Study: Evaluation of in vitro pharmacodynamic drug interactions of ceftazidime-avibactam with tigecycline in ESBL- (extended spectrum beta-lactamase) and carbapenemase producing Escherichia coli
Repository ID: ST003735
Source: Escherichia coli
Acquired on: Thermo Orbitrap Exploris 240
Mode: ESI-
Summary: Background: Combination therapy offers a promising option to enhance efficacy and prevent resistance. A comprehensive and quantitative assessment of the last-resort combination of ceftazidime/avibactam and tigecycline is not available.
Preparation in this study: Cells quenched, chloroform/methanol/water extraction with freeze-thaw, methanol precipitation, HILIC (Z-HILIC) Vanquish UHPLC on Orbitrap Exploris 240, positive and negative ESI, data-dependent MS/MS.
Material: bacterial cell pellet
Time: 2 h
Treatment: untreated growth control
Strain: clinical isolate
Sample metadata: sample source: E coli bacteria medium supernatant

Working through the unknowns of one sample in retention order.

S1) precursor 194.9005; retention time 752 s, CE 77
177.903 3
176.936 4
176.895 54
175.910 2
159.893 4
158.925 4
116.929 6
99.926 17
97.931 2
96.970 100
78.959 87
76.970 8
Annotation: Reads as inorganic or metal-containing ion. Confidence 0.80. The spectrum may be mixed.

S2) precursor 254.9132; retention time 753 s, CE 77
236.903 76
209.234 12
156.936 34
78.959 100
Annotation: Reads as inorganic or metal-containing ion. Confidence 0.80. The spectrum may be mixed.

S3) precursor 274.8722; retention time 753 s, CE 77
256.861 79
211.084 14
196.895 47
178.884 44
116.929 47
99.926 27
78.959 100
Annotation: Reads as inorganic or metal-containing ion. Confidence 0.80.

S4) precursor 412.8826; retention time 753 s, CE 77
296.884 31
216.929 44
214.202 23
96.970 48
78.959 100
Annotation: Reads as inorganic or metal-containing ion. Confidence 0.80.

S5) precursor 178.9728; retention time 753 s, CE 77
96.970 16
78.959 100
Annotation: Reads as inorganic or metal-containing ion. Confidence 0.65. The spectrum may be mixed.

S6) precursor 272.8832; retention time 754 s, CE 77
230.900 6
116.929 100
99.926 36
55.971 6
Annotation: Reads as inorganic or metal-containing ion. Confidence 0.65.

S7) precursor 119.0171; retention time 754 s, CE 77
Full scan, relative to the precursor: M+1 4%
119.017 100 C4H7O2S- precursor
76.970 59 CHO2S- loss of C3H6
60.975 17 CHOS- loss of C3H6O
59.967 9
Annotation: Best ion formula, uncertain: C4H7O2S-. Confidence 0.51.

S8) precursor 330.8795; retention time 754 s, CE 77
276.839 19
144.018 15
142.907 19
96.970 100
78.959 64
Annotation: Reads as inorganic or metal-containing ion. A better scan would help confirm this. Confidence 0.78.

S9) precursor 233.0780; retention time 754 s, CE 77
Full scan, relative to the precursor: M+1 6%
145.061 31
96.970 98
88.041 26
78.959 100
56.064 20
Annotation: Ion formula C8H13N2O6-; adduct and structure open. A better scan would help confirm this. Some main peaks are unassigned, so the spectrum may be mixed.

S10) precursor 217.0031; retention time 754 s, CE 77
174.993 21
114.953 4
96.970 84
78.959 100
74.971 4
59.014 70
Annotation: Reads as inorganic or metal-containing ion. A better scan would help confirm this. Confidence 0.78. The spectrum may be mixed.

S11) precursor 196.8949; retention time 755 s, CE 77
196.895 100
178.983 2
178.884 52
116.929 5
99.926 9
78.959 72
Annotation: Reads as inorganic or metal-containing ion. Confidence 0.80.

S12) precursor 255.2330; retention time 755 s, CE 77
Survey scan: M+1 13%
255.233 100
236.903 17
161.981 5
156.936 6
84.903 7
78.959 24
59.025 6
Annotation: Best ion formula, uncertain: C16H31O2-.

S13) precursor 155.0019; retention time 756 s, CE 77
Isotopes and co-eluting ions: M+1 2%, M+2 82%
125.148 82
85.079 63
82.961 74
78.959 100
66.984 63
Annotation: Reads as inorganic or metal-containing ion. Confidence 0.65.

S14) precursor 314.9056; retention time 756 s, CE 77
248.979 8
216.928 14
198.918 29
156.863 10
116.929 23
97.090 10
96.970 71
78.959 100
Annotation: Reads as inorganic or metal-containing ion. Confidence 0.80.

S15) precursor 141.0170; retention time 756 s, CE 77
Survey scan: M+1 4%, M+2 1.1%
59.014 100 C2H3O2- loss of C2H3NaO2
Annotation: Best ion formula, uncertain: C4H6NaO4-. This ion alone may not settle the call. Confidence 0.85.

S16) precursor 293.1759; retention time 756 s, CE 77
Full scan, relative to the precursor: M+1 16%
236.105 63 C13H16O4-•
221.154 100 C14H21O2- loss of C3H4O2
220.146 58
96.970 19
79.018 12 C5H3O-
78.959 27
Annotation: Ion formula C17H25O4-; adduct and structure open. A better scan would help confirm this. Confidence 0.98.

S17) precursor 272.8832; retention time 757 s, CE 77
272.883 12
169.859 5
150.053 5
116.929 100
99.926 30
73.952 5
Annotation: Reads as inorganic or metal-containing ion. Confidence 0.65.

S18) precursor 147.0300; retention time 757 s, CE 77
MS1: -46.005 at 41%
147.030 15 C5H7O5- precursor
129.020 84 C5H5O4- loss of H2O
103.040 17 C4H7O3- loss of CO2
101.025 23 C4H5O3- loss of CH2O2
85.030 40 C4H5O2- loss of CH2O3
61.988 100
57.035 30 C3H5O- loss of C2H2O4
52.955 14
50.079 13
48.033 13
Annotation: Ion formula C5H7O5-; adduct and structure open. Confidence 1.00.

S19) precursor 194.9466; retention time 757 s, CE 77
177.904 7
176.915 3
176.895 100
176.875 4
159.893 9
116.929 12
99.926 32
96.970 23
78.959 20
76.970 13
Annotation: Reads as inorganic or metal-containing ion. Confidence 0.80. The spectrum may be mixed.
